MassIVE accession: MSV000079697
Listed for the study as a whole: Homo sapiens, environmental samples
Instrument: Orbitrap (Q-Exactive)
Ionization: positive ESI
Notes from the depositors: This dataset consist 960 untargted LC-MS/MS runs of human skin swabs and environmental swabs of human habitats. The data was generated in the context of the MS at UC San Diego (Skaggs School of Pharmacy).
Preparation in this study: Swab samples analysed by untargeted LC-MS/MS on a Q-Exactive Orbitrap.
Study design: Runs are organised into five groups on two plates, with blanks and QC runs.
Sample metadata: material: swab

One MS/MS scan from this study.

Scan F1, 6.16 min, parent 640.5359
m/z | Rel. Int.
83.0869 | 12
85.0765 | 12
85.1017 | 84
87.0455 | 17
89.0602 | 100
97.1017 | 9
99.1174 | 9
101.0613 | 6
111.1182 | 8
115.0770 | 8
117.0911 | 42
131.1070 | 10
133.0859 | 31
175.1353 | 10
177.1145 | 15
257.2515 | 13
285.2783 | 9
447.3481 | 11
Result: Best ion formula, uncertain: C34H74NO9+. (p = 0.61).
Ranked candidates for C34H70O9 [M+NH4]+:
  7% CCCCCCCCCCCCCOCC(C)OCC(C)OCC(C)OCC(C)OCC(C)OCCOCCOCCO
  5% CCCCCCCCCCCCOCC(C)OCC(C)OCC(C)OCC(C)OCC(C)OCC(C)OCCOCCO
  5% CCCCCCCCCCCCCCOCC(C)OCC(C)OCC(C)OCC(C)OCCOCCOCCOCCO
  83% something else
Peaks:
  85.1017 = C6H13+
  97.1017 = C7H13+
  99.1174 = C7H15+
  117.0911 = C6H13O2+
  131.1070 = C7H15O2+
  285.2783 = C18H37O2+
